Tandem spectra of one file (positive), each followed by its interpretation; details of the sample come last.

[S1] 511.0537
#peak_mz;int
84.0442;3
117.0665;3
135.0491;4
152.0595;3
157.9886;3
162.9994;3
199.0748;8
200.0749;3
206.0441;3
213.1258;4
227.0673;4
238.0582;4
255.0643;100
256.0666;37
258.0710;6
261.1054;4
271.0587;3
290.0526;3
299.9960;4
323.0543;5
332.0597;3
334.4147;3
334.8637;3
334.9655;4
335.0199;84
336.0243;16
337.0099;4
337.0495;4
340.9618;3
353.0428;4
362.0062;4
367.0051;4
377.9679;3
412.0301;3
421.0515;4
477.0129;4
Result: Precursor loses C6H8O6 to 335.0199. Likely formula C21H18O13S ([M+H]+, ion C21H19O13S+). Elutes at 161 s.

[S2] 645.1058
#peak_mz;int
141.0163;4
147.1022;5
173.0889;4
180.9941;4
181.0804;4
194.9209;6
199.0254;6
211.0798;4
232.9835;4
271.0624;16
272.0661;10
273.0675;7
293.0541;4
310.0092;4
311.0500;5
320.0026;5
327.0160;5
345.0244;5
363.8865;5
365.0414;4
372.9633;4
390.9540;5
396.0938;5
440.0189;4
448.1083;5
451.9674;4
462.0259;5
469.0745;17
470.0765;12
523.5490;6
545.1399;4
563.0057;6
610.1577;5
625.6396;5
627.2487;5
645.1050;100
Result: Precursor loses C6H8O6 to 469.0745. Best ion formula, uncertain: C27H26NaO17+. Elutes at 163 s.

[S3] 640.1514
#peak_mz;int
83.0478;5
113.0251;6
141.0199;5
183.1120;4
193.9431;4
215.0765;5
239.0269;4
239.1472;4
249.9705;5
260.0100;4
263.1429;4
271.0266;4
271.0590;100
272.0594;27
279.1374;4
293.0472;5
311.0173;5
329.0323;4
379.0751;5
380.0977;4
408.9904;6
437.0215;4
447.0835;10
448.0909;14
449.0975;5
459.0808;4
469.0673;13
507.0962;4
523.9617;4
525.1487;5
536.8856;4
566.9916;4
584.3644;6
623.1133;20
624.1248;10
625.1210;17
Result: Likely formula C27H26O17 ([M+NH4]+, ion C27H30NO17+). (p = 0.74). Elutes at 163 s.

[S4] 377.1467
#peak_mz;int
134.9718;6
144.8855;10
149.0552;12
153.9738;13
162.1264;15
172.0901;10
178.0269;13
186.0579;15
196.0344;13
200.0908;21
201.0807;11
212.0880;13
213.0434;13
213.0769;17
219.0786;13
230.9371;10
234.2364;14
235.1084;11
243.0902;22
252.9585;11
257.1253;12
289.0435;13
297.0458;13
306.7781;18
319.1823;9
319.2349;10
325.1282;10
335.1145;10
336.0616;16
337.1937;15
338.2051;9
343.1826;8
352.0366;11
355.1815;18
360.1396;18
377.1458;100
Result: Best ion formula, uncertain: C17H21N4O6+. A better scan would help confirm this. Elutes at 169 s.

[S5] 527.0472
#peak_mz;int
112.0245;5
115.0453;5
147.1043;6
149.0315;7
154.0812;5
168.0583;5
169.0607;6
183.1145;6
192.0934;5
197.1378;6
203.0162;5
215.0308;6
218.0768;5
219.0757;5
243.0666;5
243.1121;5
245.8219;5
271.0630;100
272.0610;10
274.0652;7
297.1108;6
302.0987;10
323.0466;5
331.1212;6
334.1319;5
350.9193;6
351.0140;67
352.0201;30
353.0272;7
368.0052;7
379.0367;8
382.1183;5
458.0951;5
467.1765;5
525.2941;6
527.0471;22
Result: Precursor loses C6H8O6 to 351.0140. Best ion formula, uncertain: C21H19O14S+. A better scan would help confirm this. Elutes at 178 s.

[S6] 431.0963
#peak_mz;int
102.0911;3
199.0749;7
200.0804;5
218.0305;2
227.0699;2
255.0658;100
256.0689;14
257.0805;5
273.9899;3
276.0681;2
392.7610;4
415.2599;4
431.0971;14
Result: Best ion formula, uncertain: C21H19O10+. A better scan would help confirm this. (p = 0.84). Elutes at 179 s.

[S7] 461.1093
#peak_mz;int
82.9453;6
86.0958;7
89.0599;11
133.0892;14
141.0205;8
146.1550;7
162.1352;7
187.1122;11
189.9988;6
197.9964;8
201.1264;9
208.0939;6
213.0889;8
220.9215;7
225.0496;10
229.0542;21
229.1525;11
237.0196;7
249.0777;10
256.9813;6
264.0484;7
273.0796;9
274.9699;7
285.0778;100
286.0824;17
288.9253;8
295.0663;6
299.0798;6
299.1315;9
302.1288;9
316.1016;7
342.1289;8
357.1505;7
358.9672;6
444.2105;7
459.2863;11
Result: Precursor loses C6H8O6 to 285.0778. Fragments with one fitting formula: 89.0599 C4H9O2+, 86.0958 C5H12N+. No formula scored well. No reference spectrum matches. Elutes at 186 s.

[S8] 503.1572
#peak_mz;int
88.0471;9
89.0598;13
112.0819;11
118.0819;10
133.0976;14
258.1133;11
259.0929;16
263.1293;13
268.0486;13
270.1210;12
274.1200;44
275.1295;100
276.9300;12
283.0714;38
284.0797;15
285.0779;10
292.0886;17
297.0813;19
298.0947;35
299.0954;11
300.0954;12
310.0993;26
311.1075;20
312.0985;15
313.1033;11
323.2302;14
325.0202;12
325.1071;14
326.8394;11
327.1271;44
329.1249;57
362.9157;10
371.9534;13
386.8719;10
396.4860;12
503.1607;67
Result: Fragments with one fitting formula: 133.0976 C5H13N2O2+, 89.0598 C4H9O2+. No formula scored well. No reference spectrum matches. Elutes at 188 s.

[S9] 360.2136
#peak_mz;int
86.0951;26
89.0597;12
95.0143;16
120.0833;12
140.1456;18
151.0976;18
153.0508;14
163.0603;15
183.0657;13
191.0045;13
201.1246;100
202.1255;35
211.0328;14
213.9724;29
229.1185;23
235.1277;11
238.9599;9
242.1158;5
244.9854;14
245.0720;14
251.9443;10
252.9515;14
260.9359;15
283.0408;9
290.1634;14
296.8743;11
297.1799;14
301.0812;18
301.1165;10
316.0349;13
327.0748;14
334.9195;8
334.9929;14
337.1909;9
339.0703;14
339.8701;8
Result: Fragments with one fitting formula: 163.0603 C6H11O5+, 151.0976 C7H11N4+, 89.0597 C4H9O2+. Often a marker: 163.0603 (hexose oxonium); isomers are possible. No formula scored well. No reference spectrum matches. Elutes at 191 s.

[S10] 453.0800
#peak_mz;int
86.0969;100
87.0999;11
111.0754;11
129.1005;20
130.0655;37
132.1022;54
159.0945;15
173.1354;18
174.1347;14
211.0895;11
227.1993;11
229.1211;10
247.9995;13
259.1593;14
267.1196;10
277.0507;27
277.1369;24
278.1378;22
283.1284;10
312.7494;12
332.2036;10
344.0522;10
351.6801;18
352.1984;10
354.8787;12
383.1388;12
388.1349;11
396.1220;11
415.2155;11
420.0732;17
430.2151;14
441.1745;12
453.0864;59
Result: Fragments with one fitting formula: 174.1347 C6H16N5O+, 132.1022 C6H14NO2+, 130.0655 C9H8N+, 86.0969 C5H12N+. Often a marker: 130.0655 (indole methylene), 86.0969 (leucine or isoleucine immonium); isomers are possible. No formula scored well. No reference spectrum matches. Elutes at 198 s.

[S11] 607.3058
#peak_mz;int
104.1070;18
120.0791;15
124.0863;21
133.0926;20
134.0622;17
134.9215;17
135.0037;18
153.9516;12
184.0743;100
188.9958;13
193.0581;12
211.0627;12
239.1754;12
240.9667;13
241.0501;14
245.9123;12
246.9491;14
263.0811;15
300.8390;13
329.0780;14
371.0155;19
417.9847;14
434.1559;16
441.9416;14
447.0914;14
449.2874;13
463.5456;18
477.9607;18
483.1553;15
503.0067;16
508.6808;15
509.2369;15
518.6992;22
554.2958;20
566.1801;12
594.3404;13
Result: Fragments with one fitting formula: 124.0863 C6H10N3+, 104.1070 C5H14NO+. Often a marker: 104.1070 (choline); isomers are possible. No formula scored well. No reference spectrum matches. Elutes at 274 s.

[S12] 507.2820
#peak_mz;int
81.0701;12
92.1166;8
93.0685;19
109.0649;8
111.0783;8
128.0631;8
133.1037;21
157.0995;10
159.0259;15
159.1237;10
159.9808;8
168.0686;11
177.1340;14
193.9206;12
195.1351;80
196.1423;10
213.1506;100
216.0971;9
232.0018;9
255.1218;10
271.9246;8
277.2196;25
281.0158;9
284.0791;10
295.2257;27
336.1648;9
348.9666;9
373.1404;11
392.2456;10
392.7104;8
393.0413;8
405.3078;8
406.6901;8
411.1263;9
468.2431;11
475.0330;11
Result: Fragments with one fitting formula: 159.1237 C6H15N4O+, 109.0649 C7H9O+, 81.0701 C6H9+. No formula scored well. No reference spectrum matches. Elutes at 295 s.

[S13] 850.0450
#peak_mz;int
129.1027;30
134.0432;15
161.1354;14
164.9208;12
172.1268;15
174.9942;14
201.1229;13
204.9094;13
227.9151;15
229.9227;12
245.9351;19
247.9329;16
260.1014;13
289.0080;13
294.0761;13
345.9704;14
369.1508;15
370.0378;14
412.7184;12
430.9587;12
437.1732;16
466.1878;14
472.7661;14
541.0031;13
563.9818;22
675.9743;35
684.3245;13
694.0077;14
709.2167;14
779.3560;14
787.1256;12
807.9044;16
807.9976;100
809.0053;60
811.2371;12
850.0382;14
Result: Precursor loses C3H6 to 807.9976. Fragments with one fitting formula: 129.1027 C6H13N2O+. No formula scored well. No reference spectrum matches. Elutes at 304 s.

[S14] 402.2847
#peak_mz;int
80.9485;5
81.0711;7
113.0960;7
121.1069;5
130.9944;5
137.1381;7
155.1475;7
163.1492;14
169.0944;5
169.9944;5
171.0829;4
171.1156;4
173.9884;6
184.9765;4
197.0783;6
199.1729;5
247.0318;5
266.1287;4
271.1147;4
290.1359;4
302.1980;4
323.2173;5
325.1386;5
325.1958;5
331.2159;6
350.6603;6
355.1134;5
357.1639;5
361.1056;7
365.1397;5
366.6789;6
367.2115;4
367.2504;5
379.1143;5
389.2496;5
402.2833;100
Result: Fragments with one fitting formula: 113.0960 C7H13O+. No formula scored well. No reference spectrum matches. Elutes at 304 s.

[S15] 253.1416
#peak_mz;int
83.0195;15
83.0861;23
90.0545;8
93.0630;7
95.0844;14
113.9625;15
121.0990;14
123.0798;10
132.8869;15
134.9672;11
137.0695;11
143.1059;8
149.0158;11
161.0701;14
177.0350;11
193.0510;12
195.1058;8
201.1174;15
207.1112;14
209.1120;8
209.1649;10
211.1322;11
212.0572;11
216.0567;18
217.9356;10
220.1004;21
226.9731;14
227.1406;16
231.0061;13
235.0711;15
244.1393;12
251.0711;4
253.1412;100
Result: Precursor loses C5H8O4 to 121.0990. Fragments with one fitting formula: 90.0545 C3H8NO2+, 83.0861 C6H11+. No formula scored well. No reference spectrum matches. Elutes at 316 s.

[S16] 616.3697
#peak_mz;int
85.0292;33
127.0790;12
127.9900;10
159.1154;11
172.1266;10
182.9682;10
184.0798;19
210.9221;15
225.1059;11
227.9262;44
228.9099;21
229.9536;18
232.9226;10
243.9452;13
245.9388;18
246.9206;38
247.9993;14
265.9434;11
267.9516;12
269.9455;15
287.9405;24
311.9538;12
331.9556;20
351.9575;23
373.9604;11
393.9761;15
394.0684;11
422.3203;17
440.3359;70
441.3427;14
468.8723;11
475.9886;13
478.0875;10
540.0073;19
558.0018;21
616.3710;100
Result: Precursor loses C6H8O6 to 440.3359. No formula scored well. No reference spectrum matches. Elutes at 328 s.

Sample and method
Organism: Homo sapiens
MS platform: maXis 4G
Preparation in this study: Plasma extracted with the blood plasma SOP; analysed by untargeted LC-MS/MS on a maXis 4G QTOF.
Clinical group: healthy
Material: blood plasma
Study: Nobel twin study blood plasma
Keywords: blood, serum, twins, NAFLD, Cirrhosis
